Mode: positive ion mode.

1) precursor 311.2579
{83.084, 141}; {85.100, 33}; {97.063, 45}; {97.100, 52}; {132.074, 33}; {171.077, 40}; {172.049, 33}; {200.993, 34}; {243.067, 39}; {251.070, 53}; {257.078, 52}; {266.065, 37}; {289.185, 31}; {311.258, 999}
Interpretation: Tentative composition C19H35O3+. Observed at 495 s.

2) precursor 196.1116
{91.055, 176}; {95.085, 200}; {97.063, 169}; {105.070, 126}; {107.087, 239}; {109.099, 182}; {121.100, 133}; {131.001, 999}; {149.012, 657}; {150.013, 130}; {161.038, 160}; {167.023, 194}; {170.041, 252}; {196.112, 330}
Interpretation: No formula scored well. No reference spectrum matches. Observed at 491 s.

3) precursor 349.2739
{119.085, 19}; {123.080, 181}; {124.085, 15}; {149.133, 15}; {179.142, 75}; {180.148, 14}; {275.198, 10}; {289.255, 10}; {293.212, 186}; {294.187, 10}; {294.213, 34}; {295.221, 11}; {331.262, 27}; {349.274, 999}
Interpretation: C22H37O3+; most likely C22H36O3 as [M+H]+. No structure assigned. Confidence 0.77. Observed at 493 s.
Candidates for C22H36O3 [M+H]+, with the chance of each: 0.41 CCCC=Cc1oc(CCCCCCCCCCC(=O)O)c(C)c1C | 0.59 something else
Peak formulas, by exact mass: 119.085 C9H11+ | 123.080 C8H11O+ | 149.133 C11H17+ | 179.142 C12H19O+ (C10H18O2 lost) | 331.262 C22H35O2+ (H2O lost) | 349.274 C22H37O3+ (precursor)

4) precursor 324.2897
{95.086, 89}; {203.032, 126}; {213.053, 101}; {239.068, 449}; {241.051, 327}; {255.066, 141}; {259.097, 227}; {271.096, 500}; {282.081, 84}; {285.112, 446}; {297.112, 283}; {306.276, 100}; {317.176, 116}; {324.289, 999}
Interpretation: Composition C20H38NO2+; not identified further. A better scan would help confirm this. Some main peaks are unassigned, so the spectrum may be mixed. Observed at 490 s.

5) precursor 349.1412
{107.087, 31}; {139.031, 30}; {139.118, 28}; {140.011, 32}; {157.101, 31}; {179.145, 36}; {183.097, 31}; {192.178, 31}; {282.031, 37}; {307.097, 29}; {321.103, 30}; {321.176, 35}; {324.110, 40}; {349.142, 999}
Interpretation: Tentative composition C20H22NaO4+. A better scan would help confirm this. Observed at 502 s.

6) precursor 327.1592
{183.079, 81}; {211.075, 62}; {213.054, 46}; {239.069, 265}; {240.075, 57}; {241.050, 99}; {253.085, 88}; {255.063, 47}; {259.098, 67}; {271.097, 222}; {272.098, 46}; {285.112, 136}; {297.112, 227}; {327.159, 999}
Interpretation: C20H23O4+; most likely C20H22O4 as [M+H]+. No structure assigned. Observed at 492 s.

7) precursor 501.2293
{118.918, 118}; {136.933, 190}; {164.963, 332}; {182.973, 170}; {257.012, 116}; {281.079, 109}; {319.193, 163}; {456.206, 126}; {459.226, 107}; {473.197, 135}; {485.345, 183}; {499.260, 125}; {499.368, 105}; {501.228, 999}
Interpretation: Mass differences fit C2H4 to 473.197, CH3NO to 456.206. No formula scored well. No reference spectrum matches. Observed at 488 s.

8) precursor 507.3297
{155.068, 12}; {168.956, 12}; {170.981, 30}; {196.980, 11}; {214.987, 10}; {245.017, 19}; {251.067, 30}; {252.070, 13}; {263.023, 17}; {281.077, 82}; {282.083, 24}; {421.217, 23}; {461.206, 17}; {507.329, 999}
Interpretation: Tentative composition C27H48NaO7+. Another ion of the same compound would help confirm this. Observed at 486 s.

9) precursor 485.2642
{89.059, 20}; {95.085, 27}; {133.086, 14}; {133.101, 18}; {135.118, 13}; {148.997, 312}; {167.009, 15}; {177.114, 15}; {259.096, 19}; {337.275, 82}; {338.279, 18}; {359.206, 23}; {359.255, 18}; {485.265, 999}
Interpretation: Tentatively CCCCCC=CCC=CCCCCCCCC(=O)OCC(O)COP(=O)(O)OCC or a related isomer (C23H43O7P, [M+Na]+). Confidence 0.50. Observed at 486 s.
Candidates for C23H43O7P [M+Na]+, with the chance of each: 0.23 CCCCCC=CCC=CCCCCCCCC(=O)OCC(O)COP(=O)(O)OCC | 0.09 CCCCCC=CCC=CCCCCCCCC(=O)OCC(O)COP(=O)(OC)OC (in silico) | 0.68 something else
Peak formulas, by exact mass: 89.059 C4H9O2+ | 95.085 C7H11+ | 133.086 C6H13O3+ | 133.101 C10H13+ | 148.997 C2H7NaO4P+ | 359.255 C21H36NaO3+ (C2H7O4P lost) | 485.265 C23H43NaO7P+ (precursor)

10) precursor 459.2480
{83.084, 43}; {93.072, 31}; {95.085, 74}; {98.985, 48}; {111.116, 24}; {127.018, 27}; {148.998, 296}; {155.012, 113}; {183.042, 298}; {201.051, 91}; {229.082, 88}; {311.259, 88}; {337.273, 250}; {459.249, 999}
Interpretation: C21H41NaO7P+; most likely C21H41O7P as [M+Na]+. No structure assigned. Class: Glycerophospholipids. A better scan would help confirm this. Confidence 0.88. Observed at 495 s.
Candidates for C21H41O7P [M+Na]+, with the chance of each: 0.10 CCCCCCC=CCCCCCCCC(=O)OCC(O)COP(=O)(O)OCC (in silico) | 0.05 CCCCCCC=CCCCCCCCC(=O)OCC(O)COP(=O)(OC)OC (in silico) | 0.85 something else
Peak formulas, by exact mass: 95.085 C7H11+ | 111.116 C8H15+ | 148.998 C2H7NaO4P+ | 459.249 C21H41NaO7P+ (precursor)

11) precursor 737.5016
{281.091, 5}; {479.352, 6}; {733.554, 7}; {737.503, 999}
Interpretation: Tentative composition C36H74NaO13+. Another ion of the same compound would help confirm this. Observed at 496 s.

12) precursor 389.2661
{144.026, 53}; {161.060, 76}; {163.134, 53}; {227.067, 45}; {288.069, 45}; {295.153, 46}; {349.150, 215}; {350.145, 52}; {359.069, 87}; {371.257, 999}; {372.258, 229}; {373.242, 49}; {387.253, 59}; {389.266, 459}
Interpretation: Tentative composition C22H38NaO4+. A better scan would help confirm this. Observed at 493 s.

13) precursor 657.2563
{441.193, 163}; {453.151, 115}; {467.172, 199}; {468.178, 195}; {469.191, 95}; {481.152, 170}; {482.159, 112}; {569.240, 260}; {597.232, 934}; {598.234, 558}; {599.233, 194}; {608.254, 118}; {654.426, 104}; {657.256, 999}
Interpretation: Tentative composition C35H37N4O9+. A better scan would help confirm this. Confidence 0.87. Observed at 503 s.
Peak formulas, by exact mass: 453.151 C23H23N3O7+• | 481.152 C29H23NO6+• | 482.159 C29H24NO6+ (C6H13N3O3 lost) | 597.232 C33H33N4O7+ (C2H4O2 lost) | 657.256 C35H37N4O9+ (precursor)

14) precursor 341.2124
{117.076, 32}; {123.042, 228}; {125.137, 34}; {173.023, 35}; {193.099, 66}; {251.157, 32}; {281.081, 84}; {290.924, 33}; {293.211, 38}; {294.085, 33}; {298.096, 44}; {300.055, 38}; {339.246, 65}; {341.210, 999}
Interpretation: Tentative composition C22H29O3+. A better scan would help confirm this. Observed at 493 s.

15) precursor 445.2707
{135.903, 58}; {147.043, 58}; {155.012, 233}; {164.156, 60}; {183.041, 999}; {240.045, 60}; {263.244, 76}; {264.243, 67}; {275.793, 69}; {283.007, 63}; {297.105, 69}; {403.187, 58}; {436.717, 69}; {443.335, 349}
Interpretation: Tentative composition C23H42O6P+. Another ion of the same compound would help confirm this. Confidence 0.51. Observed at 498 s.
Peak formulas, by exact mass: 147.043 C9H7O2+ | 183.041 C5H12O5P+

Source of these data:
Source: Citrus sinensis
Mass spectrometer: maXis 4G
Preparation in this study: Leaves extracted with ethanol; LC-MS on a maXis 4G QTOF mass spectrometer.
This injection: material: leaf; extract: ethanol; method: maXis 4G LC-MS
Study: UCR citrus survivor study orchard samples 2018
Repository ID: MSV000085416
